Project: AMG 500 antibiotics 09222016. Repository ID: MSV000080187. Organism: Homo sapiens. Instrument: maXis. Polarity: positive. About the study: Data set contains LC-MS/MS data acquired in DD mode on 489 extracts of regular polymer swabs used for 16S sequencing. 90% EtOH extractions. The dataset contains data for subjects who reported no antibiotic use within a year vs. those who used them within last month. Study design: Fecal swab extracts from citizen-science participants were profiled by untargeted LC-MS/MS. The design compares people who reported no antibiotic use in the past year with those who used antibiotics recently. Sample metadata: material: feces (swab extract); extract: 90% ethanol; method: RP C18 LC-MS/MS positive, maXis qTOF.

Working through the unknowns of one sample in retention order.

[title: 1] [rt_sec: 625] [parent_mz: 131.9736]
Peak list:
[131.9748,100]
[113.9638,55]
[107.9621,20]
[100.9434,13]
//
Reads as inorganic or metal-containing ion. A better scan would help confirm this.

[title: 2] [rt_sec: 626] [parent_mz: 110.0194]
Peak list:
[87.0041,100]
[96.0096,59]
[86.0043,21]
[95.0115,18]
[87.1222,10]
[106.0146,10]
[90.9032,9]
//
Reads as magnesium adduct ion (MgC2H7O2Na+). A better scan would help confirm this.

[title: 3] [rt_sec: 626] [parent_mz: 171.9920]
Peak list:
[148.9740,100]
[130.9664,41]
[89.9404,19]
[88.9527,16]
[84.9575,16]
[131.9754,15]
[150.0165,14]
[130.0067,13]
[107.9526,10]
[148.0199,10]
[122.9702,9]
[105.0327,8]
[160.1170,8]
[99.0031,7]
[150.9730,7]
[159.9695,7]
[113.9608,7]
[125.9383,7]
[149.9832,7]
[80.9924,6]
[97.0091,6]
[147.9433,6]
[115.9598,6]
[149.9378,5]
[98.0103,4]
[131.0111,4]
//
Reads as inorganic or metal-containing ion.

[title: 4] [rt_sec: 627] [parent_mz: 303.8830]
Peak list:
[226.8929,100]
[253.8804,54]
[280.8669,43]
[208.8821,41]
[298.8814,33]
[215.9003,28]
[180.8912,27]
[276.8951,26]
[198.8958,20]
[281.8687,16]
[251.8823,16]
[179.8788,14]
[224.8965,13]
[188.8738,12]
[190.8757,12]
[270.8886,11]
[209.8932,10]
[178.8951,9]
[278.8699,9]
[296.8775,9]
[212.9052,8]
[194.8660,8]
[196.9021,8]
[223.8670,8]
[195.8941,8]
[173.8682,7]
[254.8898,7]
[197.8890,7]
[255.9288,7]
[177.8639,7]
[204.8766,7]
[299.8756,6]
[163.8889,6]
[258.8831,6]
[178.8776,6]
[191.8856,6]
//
Reads as inorganic or metal-containing ion.

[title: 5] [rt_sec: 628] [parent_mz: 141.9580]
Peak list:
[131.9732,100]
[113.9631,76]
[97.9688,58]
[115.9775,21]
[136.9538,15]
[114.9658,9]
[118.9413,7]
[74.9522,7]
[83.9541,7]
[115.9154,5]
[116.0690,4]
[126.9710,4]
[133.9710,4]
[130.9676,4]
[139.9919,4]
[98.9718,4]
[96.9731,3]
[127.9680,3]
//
Reads as inorganic or metal-containing ion.

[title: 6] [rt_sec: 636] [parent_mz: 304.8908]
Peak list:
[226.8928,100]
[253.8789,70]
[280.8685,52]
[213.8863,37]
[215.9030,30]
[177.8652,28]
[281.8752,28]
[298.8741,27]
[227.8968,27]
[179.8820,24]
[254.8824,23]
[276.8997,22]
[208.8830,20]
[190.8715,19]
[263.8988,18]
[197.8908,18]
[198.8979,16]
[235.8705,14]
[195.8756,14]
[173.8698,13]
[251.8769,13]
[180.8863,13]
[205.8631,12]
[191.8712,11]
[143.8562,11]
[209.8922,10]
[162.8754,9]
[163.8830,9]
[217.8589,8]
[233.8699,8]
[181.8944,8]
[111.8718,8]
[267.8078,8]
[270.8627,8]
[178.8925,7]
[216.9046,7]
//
Reads as inorganic or metal-containing ion.

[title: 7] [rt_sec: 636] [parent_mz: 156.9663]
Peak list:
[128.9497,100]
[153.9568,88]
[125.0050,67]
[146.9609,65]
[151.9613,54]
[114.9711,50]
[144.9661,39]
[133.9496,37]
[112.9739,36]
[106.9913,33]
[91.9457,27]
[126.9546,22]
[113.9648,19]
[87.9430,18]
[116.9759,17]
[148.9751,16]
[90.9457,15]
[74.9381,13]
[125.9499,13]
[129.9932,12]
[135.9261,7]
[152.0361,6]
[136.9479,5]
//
Reads as inorganic or metal-containing ion. A better scan would help confirm this.

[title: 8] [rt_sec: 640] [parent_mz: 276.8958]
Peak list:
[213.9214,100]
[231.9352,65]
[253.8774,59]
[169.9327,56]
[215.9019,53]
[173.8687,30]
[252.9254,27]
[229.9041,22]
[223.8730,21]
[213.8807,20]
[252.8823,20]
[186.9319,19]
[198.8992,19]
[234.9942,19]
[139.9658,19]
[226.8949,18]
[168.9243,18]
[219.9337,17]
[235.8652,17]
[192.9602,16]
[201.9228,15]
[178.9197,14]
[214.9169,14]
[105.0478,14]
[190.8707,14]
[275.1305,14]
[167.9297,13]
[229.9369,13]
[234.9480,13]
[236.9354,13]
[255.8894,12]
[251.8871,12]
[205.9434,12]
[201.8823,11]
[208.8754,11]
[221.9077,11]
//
Reads as inorganic or metal-containing ion.

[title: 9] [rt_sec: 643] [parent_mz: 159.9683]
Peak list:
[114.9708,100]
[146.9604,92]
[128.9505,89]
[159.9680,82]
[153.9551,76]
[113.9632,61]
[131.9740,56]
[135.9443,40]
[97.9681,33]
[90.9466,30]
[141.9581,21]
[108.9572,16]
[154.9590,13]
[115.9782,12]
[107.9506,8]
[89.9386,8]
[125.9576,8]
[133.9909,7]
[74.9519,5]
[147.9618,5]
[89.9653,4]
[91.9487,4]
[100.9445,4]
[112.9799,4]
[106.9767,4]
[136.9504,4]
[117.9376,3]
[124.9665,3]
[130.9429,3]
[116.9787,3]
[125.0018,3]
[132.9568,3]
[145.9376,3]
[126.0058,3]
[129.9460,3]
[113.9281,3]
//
Reads as inorganic or metal-containing ion.

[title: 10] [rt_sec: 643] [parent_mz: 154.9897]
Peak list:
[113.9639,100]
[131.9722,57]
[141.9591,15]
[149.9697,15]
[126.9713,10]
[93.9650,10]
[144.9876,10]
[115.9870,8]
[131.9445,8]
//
Reads as inorganic or metal-containing ion.

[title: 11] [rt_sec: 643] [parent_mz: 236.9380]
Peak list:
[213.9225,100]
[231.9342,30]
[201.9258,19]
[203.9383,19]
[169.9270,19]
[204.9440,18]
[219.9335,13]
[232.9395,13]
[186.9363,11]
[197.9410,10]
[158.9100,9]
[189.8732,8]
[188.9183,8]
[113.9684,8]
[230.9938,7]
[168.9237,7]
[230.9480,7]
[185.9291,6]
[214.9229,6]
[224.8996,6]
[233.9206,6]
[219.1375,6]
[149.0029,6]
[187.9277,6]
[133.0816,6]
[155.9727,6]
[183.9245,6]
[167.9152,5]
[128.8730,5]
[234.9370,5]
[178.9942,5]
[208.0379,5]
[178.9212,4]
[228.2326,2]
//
Reads as inorganic or metal-containing ion.

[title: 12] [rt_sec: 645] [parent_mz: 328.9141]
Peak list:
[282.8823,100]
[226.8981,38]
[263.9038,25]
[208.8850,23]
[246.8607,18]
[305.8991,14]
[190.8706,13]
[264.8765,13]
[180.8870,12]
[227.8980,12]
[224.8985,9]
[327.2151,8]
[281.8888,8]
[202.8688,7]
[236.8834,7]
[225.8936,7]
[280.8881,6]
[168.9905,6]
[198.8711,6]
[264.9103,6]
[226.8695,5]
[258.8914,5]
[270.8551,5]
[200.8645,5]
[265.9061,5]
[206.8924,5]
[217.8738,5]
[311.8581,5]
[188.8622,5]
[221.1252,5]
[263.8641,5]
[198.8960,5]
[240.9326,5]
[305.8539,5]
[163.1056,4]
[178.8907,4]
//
Reads as inorganic or metal-containing ion.

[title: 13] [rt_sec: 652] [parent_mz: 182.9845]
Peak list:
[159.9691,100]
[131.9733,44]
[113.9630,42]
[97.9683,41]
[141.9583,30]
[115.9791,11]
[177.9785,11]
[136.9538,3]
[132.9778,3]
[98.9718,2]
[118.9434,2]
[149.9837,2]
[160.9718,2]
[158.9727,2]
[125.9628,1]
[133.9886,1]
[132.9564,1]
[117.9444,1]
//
Reads as inorganic or metal-containing ion.

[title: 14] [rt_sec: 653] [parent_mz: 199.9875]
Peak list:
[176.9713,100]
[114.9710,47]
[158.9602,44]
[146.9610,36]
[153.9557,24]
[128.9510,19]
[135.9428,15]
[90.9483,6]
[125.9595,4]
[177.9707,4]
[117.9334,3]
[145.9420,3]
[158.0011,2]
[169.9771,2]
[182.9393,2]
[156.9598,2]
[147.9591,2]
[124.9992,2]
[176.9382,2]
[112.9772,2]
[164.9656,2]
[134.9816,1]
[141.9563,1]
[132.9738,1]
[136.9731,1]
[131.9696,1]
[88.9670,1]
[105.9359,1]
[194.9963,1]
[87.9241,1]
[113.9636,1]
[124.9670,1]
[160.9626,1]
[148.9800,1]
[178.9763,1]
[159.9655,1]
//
Reads as inorganic or metal-containing ion.

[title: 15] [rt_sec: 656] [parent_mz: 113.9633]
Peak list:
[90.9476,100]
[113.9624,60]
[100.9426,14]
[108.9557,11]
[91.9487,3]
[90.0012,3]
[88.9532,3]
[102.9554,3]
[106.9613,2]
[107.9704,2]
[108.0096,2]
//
Reads as inorganic or metal-containing ion.

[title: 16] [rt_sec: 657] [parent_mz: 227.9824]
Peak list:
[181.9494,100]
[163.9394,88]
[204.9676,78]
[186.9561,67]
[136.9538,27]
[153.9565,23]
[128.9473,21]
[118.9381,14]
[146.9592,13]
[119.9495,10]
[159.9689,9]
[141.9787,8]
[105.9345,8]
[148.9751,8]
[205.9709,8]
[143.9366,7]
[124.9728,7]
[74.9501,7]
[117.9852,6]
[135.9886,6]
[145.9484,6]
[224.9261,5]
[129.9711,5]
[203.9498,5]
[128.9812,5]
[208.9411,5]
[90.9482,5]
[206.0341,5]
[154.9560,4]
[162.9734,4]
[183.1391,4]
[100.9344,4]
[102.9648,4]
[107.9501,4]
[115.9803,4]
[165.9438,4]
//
Reads as inorganic or metal-containing ion.
